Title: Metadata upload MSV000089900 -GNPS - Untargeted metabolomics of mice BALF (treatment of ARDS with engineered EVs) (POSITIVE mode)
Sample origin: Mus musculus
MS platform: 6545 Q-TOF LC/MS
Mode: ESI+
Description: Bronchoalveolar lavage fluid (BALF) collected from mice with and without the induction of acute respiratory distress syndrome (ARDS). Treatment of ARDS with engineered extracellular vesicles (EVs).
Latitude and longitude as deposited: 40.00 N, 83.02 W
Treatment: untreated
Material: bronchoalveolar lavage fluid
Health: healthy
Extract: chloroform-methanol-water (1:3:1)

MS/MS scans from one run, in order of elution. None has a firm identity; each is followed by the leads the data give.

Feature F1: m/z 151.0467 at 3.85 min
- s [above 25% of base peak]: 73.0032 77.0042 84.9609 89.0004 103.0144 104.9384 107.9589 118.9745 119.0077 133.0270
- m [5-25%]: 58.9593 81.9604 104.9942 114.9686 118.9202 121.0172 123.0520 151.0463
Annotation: Losses from the precursor: CO to 123.0520.

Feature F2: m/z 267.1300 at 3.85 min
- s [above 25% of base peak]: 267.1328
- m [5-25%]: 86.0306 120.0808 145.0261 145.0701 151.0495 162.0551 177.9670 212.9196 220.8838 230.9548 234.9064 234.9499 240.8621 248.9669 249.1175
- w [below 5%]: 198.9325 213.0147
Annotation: Losses from the precursor: H2O to 249.1175.

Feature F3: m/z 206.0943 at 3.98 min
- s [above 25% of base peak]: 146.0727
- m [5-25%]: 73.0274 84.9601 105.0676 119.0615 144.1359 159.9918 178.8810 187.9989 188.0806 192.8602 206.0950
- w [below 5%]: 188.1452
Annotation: Losses from the precursor: C2H4O2 to 146.0727. Formula candidates: C10H12N3O2+, score 0.57. The first would be C10H11N3O2 as [M+H]+. Under C10H12N3O2+: main product ions: 188.0806 C10H10N3O+, 119.0615 C7H7N2+, 73.0274 C3H5O2+.

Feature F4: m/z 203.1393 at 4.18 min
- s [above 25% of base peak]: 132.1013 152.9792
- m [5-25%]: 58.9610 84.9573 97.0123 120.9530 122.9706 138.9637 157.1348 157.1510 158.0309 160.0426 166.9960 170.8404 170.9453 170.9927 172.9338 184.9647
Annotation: Ion formula probably C9H19N2O3+. Some main peaks are unassigned, so the spectrum may be mixed.

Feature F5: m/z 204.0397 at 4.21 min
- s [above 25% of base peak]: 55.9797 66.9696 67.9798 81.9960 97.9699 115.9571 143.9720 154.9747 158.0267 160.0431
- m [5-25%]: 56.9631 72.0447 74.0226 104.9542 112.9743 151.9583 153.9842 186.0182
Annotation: No confident match or formula.

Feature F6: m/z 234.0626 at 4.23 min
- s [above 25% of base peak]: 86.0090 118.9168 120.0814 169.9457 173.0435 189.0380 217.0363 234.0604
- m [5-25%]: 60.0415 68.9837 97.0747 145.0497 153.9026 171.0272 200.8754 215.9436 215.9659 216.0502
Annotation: Losses from the precursor: NH3 to 217.0363, H2O to 216.0502.

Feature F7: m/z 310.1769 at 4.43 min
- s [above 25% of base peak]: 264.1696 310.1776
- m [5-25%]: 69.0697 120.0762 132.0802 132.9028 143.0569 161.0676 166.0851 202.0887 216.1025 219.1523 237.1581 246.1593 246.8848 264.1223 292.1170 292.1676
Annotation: Ion formula probably C15H24N3O4+. The call may need more than this one scan.
Chance of each structure for C15H23N3O4 [M+H]+: Pro-Pro-Pro, O=C(O)C1CCCN1C(=O)C1CCCN1C(=O)C1CCCN1, p=31% | not listed, p=69%
Annotated peaks: 69.0697 C5H9+ | 120.0762 C3H10N3O2+ | 132.0802 C9H10N+ | 166.0851 C9H12NO2+ | 216.1025 C13H14NO2+ loss of C2H10N2O2 | 237.1581 C13H21N2O2+ loss of C2H3NO2 | 246.1593 C14H20N3O+ loss of CH2O2 + H2O | 264.1223 C14H18NO4+ loss of CH6N2 | 264.1696 C14H22N3O2+ loss of CH2O2 | 292.1676 C15H22N3O3+ loss of H2O | 310.1776 precursor

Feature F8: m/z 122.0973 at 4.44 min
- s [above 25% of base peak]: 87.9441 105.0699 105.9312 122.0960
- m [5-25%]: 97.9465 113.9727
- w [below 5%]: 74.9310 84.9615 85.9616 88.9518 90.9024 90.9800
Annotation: Ion formula probably C8H12N+.

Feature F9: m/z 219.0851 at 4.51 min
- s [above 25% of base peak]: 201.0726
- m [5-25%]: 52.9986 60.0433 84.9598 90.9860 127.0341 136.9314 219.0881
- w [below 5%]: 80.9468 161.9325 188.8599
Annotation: Formula candidates: C7H16NaO6+, score 0.28.

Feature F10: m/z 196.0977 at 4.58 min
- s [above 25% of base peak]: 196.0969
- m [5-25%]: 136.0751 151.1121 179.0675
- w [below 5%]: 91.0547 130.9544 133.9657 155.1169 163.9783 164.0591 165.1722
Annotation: Ion formula probably C10H14NO3+.

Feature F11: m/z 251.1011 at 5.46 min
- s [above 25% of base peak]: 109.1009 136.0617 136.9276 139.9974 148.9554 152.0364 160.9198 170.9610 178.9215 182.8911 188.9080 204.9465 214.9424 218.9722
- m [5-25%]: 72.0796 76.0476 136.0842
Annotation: The ion is C10H16N2NaO4+. This ion alone may not settle the call. Some main peaks are unassigned, so the spectrum may be mixed.

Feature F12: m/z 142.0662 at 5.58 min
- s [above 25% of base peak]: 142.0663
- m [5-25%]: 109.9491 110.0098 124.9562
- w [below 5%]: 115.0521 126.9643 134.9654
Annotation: Ion formula probably C10H8N+. Possibly formed in the source.

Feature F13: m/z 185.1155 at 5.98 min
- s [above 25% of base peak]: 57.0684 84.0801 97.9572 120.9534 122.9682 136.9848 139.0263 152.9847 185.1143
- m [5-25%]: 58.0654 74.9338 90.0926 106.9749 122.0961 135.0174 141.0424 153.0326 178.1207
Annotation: Unassigned.

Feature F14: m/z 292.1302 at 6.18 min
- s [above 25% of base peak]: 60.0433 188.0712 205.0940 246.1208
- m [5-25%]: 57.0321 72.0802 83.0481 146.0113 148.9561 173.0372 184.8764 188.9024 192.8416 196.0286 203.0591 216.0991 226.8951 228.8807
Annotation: Ion C14H18N3O4+, likely [M+H]+ of C14H17N3O4; structure open. Class: Carboxylic acids and derivatives.
Chance of each structure for C14H17N3O4 [M+H]+: NC(CO)C(=O)NC(Cc1c[nH]c2ccccc12)C(=O)O, p=43% | not listed, p=57%
Annotated peaks: 60.0433 C2H6NO+ | 72.0802 C4H10N+ | 188.0712 C11H10NO2+ | 216.0991 C8H14N3O4+ loss of C6H4

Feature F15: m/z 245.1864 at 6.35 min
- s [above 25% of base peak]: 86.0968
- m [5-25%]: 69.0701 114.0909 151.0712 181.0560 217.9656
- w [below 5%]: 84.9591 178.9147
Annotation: Ion formula probably C12H25N2O3+. The call may need more than this one scan.
Chance of each structure for C12H24N2O3 [M+H]+: Leucylleucine, CC(C)CC(N)C(=O)NC(CC(C)C)C(=O)O, p=11% | not listed, p=89%
Annotated peaks: 69.0701 C5H9+ | 86.0968 C5H12N+ | 114.0909 C6H12NO+

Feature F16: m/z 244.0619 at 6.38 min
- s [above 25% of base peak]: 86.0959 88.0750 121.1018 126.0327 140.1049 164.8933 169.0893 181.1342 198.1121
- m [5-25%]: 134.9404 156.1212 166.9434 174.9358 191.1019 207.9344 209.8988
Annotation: Unknown.

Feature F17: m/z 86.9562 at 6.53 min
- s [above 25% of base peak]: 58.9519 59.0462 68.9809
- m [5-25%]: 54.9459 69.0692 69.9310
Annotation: Likely inorganic or metal-containing ion.

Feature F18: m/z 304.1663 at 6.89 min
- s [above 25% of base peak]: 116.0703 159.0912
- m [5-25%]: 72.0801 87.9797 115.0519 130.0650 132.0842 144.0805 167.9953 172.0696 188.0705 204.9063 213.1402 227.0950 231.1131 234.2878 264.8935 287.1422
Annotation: Ion C16H22N3O3+, likely [M+H]+ of C16H21N3O3; structure open. Class: Carboxylic acids and derivatives.
Chance of each structure for C16H21N3O3 [M+H]+: tryptophylvaline, CC(C)C(NC(=O)C(N)Cc1c[nH]c2ccccc12)C(=O)O, p=15% | 2-(2-aminopentanoylamino)-3-(1H-indol-3-yl)propanoic acid, CCCC(N)C(=O)NC(Cc1c[nH]c2ccccc12)C(=O)O, p=10% | COC(=O)C(C)(C)NC(=O)C(N)Cc1c[nH]c2ccccc12 (in silico), p=5% | Val-trp, CC(C)C(N)C(=O)NC(Cc1c[nH]c2ccccc12)C(=O)O, p=5% | not listed, p=65%
Annotated peaks: 72.0801 C4H10N+ | 116.0703 C5H10NO2+ | 130.0650 C9H8N+ | 144.0805 C10H10N+ | 159.0912 C10H11N2+ | 188.0705 C11H10NO2+ | 213.1402 C14H17N2+ loss of C2H5NO3 | 231.1131 C13H15N2O2+ loss of C3H7NO

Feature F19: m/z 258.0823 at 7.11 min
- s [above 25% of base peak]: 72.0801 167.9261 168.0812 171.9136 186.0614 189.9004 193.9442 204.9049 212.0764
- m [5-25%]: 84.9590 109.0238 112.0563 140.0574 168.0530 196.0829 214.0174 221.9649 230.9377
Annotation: Losses from the precursor: CH2O2 to 212.0764.

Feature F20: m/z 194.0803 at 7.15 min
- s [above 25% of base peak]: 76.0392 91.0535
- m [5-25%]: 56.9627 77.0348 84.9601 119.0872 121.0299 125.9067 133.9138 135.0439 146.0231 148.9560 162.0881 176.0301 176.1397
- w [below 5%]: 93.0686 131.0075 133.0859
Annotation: Ion C10H12NO3+, likely [M+H]+ of C10H11NO3; structure open.
Chance of each structure for C10H11NO3 [M+H]+: Phenylacetylglycine, O=C(O)CNC(=O)Cc1ccccc1, p=33% | not listed, p=67%
Annotated peaks: 76.0392 C2H6NO2+ | 91.0535 C7H7+ | 93.0686 C7H9+ | 135.0439 C8H7O2+ loss of C2H5NO

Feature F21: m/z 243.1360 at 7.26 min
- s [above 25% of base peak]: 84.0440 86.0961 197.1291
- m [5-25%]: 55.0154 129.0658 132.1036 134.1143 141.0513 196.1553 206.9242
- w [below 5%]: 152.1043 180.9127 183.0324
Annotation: Losses from the precursor: CH2O2 to 197.1291. Formula candidates: C11H19N2O4+, score 0.58. The first would be C11H18N2O4 as [M+H]+. Under C11H19N2O4+: assigned ions: 197.1291 C10H17N2O2+, 129.0658 C5H9N2O2+, 86.0961 C5H12N+, 84.0440 C4H6NO+. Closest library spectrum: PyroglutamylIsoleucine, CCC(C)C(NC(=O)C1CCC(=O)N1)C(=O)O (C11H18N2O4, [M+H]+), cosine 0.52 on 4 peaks; too weak to name it.

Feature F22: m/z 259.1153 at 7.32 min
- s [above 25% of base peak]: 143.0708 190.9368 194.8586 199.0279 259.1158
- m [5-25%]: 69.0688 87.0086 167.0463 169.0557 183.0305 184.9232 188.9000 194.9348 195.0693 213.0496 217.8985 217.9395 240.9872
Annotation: Unassigned.

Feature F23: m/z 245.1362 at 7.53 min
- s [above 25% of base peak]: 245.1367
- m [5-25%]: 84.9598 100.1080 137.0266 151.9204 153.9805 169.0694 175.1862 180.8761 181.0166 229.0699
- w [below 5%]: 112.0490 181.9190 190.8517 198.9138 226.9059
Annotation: Ion formula probably C10H22NaO5+. This ion alone may not settle the call.

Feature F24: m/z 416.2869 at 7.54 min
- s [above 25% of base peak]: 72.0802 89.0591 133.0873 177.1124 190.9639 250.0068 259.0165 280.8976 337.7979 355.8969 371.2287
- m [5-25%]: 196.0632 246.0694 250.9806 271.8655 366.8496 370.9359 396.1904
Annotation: Losses from the precursor: C2H7N to 371.2287.

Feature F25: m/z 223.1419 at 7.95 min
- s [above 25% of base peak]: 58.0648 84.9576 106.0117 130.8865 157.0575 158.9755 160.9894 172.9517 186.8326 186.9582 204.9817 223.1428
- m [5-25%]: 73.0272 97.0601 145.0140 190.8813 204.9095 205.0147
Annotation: Not annotated.
